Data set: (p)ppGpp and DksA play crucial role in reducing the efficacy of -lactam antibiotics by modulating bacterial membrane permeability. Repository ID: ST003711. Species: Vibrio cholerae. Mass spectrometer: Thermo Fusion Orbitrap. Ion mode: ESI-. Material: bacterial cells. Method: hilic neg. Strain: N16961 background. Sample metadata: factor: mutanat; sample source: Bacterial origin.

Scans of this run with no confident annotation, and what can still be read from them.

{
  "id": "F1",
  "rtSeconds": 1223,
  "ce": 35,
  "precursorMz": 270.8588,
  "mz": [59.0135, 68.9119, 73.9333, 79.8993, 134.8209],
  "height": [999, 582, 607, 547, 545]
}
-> Likely inorganic or metal-containing ion. Confidence 0.65.

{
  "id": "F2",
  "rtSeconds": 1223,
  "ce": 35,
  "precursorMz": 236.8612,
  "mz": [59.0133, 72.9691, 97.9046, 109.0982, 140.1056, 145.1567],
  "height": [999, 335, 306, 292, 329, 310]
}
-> Likely inorganic or metal-containing ion. This scan alone may not settle the call. Confidence 0.78.

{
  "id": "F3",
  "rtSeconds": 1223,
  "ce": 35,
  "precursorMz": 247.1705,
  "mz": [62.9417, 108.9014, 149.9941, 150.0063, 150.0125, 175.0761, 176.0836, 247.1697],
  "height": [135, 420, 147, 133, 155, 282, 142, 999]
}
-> Ion formula probably C16H23O2-. The spectrum may be mixed.

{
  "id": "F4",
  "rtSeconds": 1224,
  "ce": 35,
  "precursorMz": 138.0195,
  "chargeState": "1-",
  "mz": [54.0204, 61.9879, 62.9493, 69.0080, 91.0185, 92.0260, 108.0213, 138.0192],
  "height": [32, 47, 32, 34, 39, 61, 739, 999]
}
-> Ion C6H4NO3-, likely [M-H]- of C6H5NO3; structure open.

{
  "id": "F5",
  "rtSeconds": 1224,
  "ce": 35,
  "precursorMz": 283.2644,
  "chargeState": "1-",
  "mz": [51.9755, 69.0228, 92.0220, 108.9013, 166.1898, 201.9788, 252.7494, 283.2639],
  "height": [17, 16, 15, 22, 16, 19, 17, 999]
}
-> Ion formula probably C18H35O2-.

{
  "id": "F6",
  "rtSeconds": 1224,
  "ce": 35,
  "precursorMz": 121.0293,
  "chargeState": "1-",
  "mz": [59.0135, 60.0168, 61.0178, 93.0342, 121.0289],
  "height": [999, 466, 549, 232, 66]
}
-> Ion C7H5O2-, likely [M-H]- of C7H6O2; structure open.

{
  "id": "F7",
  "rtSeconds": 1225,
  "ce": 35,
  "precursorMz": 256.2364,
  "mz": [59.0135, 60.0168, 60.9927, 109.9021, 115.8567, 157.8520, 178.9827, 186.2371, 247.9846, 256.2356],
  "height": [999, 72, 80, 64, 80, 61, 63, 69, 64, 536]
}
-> Ion C16H31O2-, likely [M-H]- of C16H32O2; structure open. What was isolated is the M+1 isotope of that ion. Confidence 0.86.

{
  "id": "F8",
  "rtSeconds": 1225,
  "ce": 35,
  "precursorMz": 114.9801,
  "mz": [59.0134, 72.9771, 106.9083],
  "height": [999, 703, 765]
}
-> Ion formula probably CH4ClO4-. Another ion of the same compound would help confirm this. Much of the strong signal is not assigned to this ion. The spectrum may be mixed.

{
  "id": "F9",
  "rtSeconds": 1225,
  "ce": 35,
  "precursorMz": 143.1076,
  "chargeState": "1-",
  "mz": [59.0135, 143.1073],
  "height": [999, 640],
  "ann": ["C2H3O2- (loss of C6H12)", "precursor"]
}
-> Ion C8H15O2-, likely [M-H]- of C8H16O2; structure open. Confidence 0.76.
Ranked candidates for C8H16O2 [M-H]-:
  Hexyl acetate, CCCCCCOC(C)=O 0.25
  something else 0.75

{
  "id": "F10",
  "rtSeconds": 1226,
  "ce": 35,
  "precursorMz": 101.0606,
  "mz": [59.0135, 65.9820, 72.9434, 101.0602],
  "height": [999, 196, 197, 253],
  "ann": ["C2H3O2- (loss of C3H6)", "", "", "precursor"]
}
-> Ion formula probably C5H9O2-. Confidence 0.53.

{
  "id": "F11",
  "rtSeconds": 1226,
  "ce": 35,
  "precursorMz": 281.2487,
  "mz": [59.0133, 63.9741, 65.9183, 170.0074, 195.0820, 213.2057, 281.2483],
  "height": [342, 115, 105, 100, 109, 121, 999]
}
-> Ion formula probably C18H33O2-. This scan alone may not settle the call.

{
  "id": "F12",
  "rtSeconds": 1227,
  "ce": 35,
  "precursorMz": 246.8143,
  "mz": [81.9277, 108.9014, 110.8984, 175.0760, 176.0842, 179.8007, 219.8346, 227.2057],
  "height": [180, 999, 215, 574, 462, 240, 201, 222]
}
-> Likely inorganic or metal-containing ion. This scan alone may not settle the call. Confidence 0.78. The spectrum may be mixed.

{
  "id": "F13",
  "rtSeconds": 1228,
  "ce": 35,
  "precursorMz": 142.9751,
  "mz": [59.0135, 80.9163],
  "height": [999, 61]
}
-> Ion formula probably C2H4ClO5-. Another ion of the same compound would help confirm this. Confidence 0.51. The spectrum may be mixed.

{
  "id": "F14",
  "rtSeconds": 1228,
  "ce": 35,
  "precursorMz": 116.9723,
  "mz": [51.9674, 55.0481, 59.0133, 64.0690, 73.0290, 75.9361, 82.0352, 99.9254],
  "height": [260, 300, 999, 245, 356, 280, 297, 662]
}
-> Unknown.

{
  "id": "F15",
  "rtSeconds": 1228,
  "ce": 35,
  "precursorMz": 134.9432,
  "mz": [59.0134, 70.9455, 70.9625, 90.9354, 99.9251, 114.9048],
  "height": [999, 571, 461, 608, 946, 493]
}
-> Likely inorganic or metal-containing ion. Confidence 0.65. The spectrum may be mixed.
